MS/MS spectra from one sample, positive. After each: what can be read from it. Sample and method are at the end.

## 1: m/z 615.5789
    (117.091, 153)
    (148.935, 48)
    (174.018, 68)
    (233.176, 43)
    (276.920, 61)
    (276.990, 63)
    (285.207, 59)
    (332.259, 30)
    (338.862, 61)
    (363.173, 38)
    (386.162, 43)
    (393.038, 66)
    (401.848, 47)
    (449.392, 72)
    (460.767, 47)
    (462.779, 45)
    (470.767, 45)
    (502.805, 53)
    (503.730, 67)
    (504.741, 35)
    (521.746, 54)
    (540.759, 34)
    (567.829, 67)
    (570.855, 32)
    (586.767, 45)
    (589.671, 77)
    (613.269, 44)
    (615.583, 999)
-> Best ion formula, uncertain: C38H76N2NaO2+. This ion alone may not settle the call. Eluted at 565 s.

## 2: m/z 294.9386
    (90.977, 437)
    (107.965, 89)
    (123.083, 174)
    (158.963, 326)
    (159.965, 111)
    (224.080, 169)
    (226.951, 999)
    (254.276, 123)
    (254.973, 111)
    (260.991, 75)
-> Likely inorganic or metal-containing ion. Eluted at 559 s.

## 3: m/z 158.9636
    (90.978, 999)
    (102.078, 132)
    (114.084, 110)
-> Reads as salt cluster ion (C2H2O4Na3+). A better scan would help confirm this. Eluted at 533 s.

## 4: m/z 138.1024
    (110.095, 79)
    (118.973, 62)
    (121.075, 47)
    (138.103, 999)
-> Likely formula C7H11N3 ([M+H]+, ion C7H12N3+). Eluted at 545 s.

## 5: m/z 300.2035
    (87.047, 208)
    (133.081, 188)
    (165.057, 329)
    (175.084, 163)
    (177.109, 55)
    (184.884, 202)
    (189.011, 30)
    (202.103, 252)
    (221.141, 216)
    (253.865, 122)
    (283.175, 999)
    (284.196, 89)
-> Best ion formula, uncertain: C12H30NO7+. A better scan would help confirm this. Eluted at 560 s.

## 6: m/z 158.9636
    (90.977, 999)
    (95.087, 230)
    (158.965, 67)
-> Reads as salt cluster ion (C2H2O4Na3+). A better scan would help confirm this. Eluted at 568 s.

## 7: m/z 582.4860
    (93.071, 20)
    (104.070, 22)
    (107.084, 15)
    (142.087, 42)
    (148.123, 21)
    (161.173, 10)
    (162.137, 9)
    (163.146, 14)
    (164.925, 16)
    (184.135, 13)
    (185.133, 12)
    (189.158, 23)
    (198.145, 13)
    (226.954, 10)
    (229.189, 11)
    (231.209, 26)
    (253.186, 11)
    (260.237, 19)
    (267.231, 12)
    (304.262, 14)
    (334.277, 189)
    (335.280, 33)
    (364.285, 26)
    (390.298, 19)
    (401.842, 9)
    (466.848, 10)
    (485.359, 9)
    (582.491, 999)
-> Fragments with one fitting formula: 104.070 C4H10NO2+, 93.071 C7H9+. No formula scored well. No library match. Eluted at 577 s.

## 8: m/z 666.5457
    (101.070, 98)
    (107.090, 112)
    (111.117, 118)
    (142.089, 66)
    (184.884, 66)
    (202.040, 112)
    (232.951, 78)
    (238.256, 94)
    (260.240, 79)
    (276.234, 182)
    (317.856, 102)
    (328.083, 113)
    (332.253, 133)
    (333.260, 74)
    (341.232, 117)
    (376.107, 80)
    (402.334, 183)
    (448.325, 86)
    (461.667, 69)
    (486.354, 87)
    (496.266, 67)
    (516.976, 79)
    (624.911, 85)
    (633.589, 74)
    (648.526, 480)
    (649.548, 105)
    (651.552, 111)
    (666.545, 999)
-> Fragments with one fitting formula: 111.117 C8H15+, 101.070 C4H9N2O+. Tentative formulas, best first: C36H77NO7P+ (score 0.23, explains 64%). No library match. Eluted at 550 s.

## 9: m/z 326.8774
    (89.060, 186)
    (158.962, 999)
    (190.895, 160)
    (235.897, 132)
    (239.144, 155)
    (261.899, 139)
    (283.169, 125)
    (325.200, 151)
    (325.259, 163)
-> Likely inorganic or metal-containing ion. A better scan would help confirm this. Eluted at 555 s.

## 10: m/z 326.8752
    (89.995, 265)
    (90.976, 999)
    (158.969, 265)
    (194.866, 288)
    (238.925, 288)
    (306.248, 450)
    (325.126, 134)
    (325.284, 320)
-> Reads as salt cluster ion (C2H4O4Cl2F3Na3K+). A better scan would help confirm this. Eluted at 534 s.

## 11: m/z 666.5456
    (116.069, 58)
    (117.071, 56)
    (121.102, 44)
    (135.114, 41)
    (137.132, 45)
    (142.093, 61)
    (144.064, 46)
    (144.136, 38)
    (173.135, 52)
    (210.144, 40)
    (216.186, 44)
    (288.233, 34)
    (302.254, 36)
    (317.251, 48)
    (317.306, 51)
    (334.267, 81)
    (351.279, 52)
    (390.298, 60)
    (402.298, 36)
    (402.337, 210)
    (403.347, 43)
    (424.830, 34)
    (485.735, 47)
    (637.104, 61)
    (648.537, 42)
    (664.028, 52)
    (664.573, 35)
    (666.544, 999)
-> Mass differences fit H2O to 648.537. Tentative formulas, best first: C43H72NO4+ (score 0.76, explains 71%). If right, neutral C43H71NO4, [M+H]+. Assuming C43H72NO4+: fragment formulas: 648.537 C43H70NO3+, 402.337 C26H44NO2+, 402.298 C25H40NO3+, 390.298 C24H40NO3+, 317.306 C19H41O3+, 317.251 C21H33O2+, 288.233 C19H30NO+, 144.064 C6H10NO3+, 137.132 C10H17+, 121.102 C9H13+, 117.071 C9H9+, 116.069 C5H10NO2+. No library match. Eluted at 577 s.

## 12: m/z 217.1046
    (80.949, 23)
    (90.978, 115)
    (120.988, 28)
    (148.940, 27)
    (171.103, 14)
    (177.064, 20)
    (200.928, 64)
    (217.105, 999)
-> Likely inorganic or metal-containing ion. A better scan would help confirm this. Eluted at 567 s.

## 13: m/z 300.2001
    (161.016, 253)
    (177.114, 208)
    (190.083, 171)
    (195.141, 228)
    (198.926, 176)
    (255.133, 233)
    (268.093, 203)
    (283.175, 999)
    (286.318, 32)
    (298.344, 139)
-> Best ion formula, uncertain: C12H30NO7+. A better scan would help confirm this. Much of the strong signal is not assigned to this ion. Eluted at 576 s.

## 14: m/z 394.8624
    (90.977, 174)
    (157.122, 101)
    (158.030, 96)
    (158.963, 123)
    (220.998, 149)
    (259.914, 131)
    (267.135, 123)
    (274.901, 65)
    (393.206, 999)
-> Likely inorganic or metal-containing ion. A better scan would help confirm this. Eluted at 560 s.

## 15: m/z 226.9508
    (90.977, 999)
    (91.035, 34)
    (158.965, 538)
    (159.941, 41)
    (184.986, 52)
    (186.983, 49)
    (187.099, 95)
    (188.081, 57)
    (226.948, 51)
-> Likely inorganic or metal-containing ion. Eluted at 554 s.

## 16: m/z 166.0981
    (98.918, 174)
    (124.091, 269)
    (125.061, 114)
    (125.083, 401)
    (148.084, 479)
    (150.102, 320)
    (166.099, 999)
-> Likely formula C8H11N3O ([M+H]+, ion C8H12N3O+). Eluted at 538 s.

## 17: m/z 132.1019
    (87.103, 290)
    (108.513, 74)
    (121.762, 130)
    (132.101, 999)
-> Best ion formula, uncertain: C6H14NO2+. A better scan would help confirm this. Eluted at 563 s.

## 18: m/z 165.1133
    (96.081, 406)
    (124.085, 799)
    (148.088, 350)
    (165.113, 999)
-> Best ion formula, uncertain: C8H13N4+. Eluted at 542 s.

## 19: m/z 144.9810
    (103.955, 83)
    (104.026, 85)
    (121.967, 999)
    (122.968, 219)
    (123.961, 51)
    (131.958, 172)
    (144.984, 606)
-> Reads as iron adduct ion (FeC3H7NO2+). A better scan would help confirm this. Eluted at 533 s.

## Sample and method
Source: Homo sapiens
Instrument: maXis
Material: facial skin swab
Method: C18 reverse phase, ESI positive, maXis
Extract: ethanol-water 1:1
Clinical group: healthy
Study: Shiseido skin samples
